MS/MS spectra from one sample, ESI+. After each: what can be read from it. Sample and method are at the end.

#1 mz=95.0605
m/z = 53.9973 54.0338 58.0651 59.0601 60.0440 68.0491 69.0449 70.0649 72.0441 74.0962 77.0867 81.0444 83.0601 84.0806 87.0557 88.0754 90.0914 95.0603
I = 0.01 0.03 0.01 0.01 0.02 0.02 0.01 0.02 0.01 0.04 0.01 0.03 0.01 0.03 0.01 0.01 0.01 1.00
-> Fragment formulas: 81.0444 C4H5N2+, 68.0491 C4H6N+, 54.0338 C3H4N+. The ion is C5H7N2+.

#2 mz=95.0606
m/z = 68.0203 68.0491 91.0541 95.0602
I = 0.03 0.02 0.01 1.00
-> Likely formula C5H6N2 ([M+H]+, ion C5H7N2+).

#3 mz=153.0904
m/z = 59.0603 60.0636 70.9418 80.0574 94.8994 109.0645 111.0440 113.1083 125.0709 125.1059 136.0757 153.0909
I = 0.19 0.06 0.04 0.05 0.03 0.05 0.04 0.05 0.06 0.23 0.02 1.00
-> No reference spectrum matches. Formula: undetermined. Mass differences fit C3H6 to 111.0440. Small ions: 125.0709 C6H9N2O+, 111.0440 C6H7O2+, 59.0603 C2H7N2+.

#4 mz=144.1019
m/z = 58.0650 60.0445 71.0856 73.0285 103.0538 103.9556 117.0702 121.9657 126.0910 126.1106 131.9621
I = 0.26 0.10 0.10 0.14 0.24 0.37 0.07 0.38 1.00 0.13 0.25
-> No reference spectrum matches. Formula: undetermined. Mass differences fit H2O to 126.0910. Small ions: 73.0285 C3H5O2+, 71.0856 C5H11+, 58.0650 C3H8N+.

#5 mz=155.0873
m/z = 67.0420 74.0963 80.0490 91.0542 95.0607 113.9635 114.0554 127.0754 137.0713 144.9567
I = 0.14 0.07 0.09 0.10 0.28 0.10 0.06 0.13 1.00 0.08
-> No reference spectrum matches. Formula: undetermined.

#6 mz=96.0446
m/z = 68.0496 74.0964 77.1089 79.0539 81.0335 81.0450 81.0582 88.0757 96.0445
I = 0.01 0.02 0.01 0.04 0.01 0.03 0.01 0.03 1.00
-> Ion formula probably C5H6NO+.

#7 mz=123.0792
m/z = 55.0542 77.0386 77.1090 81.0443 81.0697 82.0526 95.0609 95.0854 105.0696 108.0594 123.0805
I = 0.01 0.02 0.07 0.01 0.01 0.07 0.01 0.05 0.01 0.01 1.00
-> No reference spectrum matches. Formula: undetermined. Mass differences fit H2O to 105.0696. Small ions: 95.0854 C7H11+, 95.0609 C5H7N2+, 77.0386 C6H5+.

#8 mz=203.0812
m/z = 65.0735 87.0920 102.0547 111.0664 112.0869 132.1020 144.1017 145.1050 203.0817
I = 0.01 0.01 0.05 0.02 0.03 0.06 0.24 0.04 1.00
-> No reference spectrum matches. Formula: undetermined. Small ions: 112.0869 C5H10N3+, 111.0664 C4H7N4+.

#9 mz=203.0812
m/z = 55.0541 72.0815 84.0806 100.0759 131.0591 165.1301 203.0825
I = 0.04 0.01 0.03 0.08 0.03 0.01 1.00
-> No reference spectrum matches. Formula: undetermined. Small ions: 100.0759 C5H10NO+, 72.0815 C4H10N+, 55.0541 C4H7+.

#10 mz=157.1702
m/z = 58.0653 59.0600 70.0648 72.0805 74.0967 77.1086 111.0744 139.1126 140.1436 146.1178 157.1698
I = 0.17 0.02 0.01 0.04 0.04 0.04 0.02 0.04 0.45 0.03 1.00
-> Assigned ions: 140.1436 C9H18N+, 58.0653 C3H8N+. [M+H]+ of C9H20N2; best candidate, uncertain: 4-Amino-2,2,6,6-tetramethylpyridine, CC1(C)CC(N)CC(C)(C)N1.
Structure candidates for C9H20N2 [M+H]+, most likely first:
- 4-Amino-2,2,6,6-tetramethylpyridine, CC1(C)CC(N)CC(C)(C)N1, p=61%
- none of these, p=39%

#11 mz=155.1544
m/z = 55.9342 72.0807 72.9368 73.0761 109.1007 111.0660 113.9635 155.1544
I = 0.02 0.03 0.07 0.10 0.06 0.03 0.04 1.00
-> Assigned ions: 109.1007 C8H13+, 73.0761 C3H9N2+, 72.0807 C4H10N+. Likely formula C9H18N2 ([M+H]+, ion C9H19N2+).

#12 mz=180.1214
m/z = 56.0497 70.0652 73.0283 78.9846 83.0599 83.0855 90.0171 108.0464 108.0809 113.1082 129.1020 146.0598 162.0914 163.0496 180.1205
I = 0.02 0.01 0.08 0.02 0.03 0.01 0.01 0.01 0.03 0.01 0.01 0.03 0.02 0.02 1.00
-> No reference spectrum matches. Formula: undetermined. Small ions: 129.1020 C6H13N2O+, 83.0599 C4H7N2+.

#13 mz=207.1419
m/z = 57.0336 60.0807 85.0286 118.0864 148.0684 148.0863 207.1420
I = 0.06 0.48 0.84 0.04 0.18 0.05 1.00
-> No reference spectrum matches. Formula: undetermined. Mass differences fit C3H9N to 148.0684.

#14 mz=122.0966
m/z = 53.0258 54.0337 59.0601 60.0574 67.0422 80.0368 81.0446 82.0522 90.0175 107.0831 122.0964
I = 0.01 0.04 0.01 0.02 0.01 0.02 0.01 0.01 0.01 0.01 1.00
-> Likely formula C8H11N ([M+H]+, ion C8H12N+).

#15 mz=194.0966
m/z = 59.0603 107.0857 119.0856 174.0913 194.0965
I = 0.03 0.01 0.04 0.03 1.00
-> Ion formula probably C14H12N+.
